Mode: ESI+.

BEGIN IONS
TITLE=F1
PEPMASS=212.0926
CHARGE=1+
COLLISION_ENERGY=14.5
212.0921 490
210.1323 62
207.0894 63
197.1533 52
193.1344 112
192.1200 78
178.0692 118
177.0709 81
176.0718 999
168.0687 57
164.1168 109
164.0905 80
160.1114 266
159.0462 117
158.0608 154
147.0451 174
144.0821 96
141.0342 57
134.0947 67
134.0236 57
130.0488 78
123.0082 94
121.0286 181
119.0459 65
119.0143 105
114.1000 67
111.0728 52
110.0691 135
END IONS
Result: Neutral losses: 2 H2O to 176.0718, 3 H2O to 158.0608. Small ions: 134.0947 C9H12N+, 130.0488 C5H8NO3+. Formula candidates: C7H18NO4S+, score 0.12. Retention time: 8.7 min.

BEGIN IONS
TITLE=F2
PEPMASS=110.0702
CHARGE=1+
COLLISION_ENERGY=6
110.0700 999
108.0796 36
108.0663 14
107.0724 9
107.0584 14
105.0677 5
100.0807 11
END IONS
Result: Composition C5H8N3+; not identified further. Possibly formed in the source. Retention time: 8.7 min.

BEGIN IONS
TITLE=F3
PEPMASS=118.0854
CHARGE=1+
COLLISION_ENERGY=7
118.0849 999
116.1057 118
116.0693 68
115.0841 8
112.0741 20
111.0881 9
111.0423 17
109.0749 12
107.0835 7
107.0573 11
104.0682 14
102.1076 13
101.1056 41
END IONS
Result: Composition C5H12NO2+; not identified further. Retention time: 8.7 min.

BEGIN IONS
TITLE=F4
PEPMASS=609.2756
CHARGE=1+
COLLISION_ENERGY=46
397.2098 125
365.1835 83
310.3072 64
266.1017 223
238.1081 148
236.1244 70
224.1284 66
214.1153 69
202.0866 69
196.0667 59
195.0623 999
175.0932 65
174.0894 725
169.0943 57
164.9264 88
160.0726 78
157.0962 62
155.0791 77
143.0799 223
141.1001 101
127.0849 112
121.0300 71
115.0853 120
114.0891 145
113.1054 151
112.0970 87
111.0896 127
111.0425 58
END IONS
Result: [M+H]+ of C33H40N2O9; best candidate, uncertain: Reserpine, COC(=O)C1C2CC3c4[nH]c5cc(OC)ccc5c4CCN3CC2CC(OC(=O)c2cc(OC)c(OC)c(OC)c2)C1OC. Estimated probability 0.62. Retention time: 8.7 min.
Peaks:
397.2098 C23H29N2O4+
365.1835 C22H25N2O3+
266.1017 C13H16NO5+
238.1081 C15H14N2O+•
174.0894 C11H12NO+
157.0962 C7H13N2O2+
143.0799 C6H11N2O2+
141.1001 C7H13N2O+
127.0849 C6H11N2O+
115.0853 C5H11N2O+
113.1054 C6H13N2+
111.0425 C6H7O2+
Candidates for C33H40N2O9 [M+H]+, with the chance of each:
Reserpine, COC(=O)C1C2CC3c4[nH]c5cc(OC)ccc5c4CCN3CC2CC(OC(=O)c2cc(OC)c(OC)c(OC)c2)C1OC, p=0.62
Methoserpidine, COC(=O)C1C2CC3c4[nH]c5ccc(OC)cc5c4CCN3CC2CC(OC(=O)c2cc(OC)c(OC)c(OC)c2)C1OC, p=0.12
not listed, p=0.26

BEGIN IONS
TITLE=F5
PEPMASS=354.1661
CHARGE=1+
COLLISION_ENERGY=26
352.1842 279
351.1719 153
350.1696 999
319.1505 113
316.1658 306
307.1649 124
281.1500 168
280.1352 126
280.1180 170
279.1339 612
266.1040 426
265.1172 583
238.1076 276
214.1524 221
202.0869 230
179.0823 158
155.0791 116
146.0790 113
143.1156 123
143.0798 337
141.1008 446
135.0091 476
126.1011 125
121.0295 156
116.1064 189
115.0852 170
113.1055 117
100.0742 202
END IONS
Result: Neutral losses: C2H5NO2 to 279.1339. Small ions: 146.0790 C6H12NO3+, 143.0798 C6H11N2O2+, 126.1011 C6H12N3+, 116.1064 C6H14NO+, 115.0852 C5H11N2O+, 113.1055 C6H13N2+. Retention time: 8.7 min.

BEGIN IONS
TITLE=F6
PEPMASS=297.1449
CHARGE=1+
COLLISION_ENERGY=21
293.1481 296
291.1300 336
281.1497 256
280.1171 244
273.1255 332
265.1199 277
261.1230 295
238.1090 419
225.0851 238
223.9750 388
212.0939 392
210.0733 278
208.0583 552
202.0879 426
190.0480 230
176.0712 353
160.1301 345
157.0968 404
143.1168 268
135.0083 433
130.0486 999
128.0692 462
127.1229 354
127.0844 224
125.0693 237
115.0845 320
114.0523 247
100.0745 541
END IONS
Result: Neutral losses: NH3 to 280.1171, 2 H2O to 261.1230. Small ions: 130.0486 C5H8NO3+, 127.1229 C7H15N2+. Retention time: 8.8 min.

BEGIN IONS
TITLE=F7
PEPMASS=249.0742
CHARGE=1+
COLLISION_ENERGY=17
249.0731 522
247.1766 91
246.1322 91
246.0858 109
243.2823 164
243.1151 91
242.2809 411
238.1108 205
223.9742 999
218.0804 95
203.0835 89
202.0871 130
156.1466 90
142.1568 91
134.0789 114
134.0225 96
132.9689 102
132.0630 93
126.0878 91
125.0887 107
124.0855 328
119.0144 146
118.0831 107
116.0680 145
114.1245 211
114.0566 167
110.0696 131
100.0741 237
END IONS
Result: Small ions: 124.0855 C6H10N3+, 110.0696 C5H8N3+. Retention time: 8.8 min.

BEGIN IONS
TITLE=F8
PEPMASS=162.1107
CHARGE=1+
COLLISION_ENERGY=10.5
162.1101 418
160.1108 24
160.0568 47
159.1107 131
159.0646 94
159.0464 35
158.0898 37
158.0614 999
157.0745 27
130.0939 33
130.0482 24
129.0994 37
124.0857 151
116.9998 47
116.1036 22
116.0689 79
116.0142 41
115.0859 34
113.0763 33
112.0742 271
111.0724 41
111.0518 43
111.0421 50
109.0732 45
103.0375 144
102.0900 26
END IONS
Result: Neutral losses: C3H9N to 103.0375. Small ions: 116.0689 C5H10NO2+, 103.0375 C4H7O3+. Retention time: 8.8 min.

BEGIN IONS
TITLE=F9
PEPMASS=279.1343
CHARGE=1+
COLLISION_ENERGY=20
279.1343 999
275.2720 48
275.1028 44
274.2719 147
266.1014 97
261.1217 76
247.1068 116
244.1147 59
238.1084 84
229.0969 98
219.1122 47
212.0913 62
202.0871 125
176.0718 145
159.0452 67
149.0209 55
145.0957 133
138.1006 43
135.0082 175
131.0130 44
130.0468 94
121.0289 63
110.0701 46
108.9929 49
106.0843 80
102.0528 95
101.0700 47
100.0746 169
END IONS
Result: Small ions: 145.0957 C6H13N2O2+, 138.1006 C7H12N3+, 110.0701 C5H8N3+, 101.0700 C4H9N2O+. Retention time: 8.8 min.

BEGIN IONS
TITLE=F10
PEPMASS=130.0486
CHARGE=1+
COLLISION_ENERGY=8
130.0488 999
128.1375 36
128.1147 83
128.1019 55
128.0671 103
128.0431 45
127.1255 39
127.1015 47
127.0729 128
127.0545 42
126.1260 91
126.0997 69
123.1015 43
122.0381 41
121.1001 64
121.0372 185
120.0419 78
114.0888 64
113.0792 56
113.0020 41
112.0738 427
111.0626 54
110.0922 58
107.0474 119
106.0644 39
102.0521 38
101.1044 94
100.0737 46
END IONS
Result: Tentative composition C5H8NO3+. The spectrum may be mixed. Retention time: 8.8 min.

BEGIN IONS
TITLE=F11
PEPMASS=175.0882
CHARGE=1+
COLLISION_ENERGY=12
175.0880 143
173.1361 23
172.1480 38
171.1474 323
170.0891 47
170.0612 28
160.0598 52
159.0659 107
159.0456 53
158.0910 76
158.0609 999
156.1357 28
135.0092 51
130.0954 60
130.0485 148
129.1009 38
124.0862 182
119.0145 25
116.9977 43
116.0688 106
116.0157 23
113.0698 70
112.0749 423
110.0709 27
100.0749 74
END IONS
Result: Neutral losses: NH3 to 158.0609. Small ions: 113.0698 C5H9N2O+. The spectrum may be mixed. Retention time: 8.8 min.

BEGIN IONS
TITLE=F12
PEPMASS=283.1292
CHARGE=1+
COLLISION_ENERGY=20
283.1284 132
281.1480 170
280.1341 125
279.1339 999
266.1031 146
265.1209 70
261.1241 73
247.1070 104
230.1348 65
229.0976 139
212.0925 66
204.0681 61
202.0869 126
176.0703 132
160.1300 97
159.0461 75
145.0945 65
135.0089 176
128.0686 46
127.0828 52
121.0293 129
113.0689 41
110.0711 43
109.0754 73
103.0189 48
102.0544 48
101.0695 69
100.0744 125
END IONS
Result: Likely metal adduct ion. Estimated probability 0.54. Retention time: 8.9 min.

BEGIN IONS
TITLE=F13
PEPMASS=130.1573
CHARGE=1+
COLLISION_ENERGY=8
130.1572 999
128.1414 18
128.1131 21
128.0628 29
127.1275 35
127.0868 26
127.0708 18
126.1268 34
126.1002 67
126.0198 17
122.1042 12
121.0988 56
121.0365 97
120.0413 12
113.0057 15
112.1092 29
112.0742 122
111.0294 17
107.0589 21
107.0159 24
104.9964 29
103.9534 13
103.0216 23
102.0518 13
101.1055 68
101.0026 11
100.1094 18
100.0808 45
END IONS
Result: Small ions: 128.1414 C8H18N+. The spectrum may be mixed. Retention time: 8.9 min.

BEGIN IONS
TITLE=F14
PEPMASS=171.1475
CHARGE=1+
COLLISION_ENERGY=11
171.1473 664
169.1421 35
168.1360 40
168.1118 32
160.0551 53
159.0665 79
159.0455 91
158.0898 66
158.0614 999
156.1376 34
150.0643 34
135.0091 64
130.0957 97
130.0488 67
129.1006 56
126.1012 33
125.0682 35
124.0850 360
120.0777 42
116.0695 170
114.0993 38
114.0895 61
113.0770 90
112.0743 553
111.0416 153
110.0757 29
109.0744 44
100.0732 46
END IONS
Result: Tentative composition C9H19N2O+. The call may need more than this one scan. Some main peaks are unassigned, so the spectrum may be mixed. Retention time: 8.9 min.

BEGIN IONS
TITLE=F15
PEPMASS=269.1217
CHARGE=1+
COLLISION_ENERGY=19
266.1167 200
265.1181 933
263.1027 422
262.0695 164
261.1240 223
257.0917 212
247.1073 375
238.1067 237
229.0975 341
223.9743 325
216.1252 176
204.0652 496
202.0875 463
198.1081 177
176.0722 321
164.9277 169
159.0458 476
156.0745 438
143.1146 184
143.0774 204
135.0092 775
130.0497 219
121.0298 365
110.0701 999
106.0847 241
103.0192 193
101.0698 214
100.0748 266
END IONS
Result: Tentatively N-Acetyl-L-carnosine, CC(=O)NCCC(=O)NC(Cc1cnc[nH]1)C(=O)O or a related isomer (C11H16N4O4, [M+H]+). Some main peaks are unassigned, so the spectrum may be mixed. Retention time: 8.9 min.

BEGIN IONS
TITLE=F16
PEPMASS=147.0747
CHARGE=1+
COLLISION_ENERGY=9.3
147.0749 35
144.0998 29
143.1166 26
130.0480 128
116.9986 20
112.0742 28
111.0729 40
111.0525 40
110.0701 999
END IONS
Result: Tentative composition C5H11N2O3+. This ion alone may not settle the call. Some main peaks are unassigned, so the spectrum may be mixed. Retention time: 8.9 min.

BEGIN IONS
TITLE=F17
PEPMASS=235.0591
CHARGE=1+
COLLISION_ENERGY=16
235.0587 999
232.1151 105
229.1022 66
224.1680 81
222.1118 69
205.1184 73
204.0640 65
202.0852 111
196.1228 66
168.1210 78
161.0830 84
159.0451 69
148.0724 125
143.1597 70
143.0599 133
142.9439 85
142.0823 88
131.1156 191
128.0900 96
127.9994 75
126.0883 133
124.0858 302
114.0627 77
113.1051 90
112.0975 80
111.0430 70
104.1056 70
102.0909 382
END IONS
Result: Small ions: 102.0909 C5H12NO+. Retention time: 8.9 min.

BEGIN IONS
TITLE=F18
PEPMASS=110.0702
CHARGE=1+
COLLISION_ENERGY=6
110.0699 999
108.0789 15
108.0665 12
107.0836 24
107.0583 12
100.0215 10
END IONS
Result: Tentative composition C5H8N3+. Possibly formed in the source. Retention time: 8.9 min.

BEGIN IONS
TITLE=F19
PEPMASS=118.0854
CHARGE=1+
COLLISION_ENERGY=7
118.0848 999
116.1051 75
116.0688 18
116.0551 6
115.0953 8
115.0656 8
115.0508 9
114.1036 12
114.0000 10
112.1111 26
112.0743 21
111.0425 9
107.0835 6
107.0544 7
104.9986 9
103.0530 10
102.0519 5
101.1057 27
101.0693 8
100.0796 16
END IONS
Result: Tentative composition C5H12NO2+. Retention time: 8.9 min.

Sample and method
Species: Homo sapiens
Acquired on: Agilent 6550 QTOF
Method: HILIC positive mode
Material: follicular fluid
Sample: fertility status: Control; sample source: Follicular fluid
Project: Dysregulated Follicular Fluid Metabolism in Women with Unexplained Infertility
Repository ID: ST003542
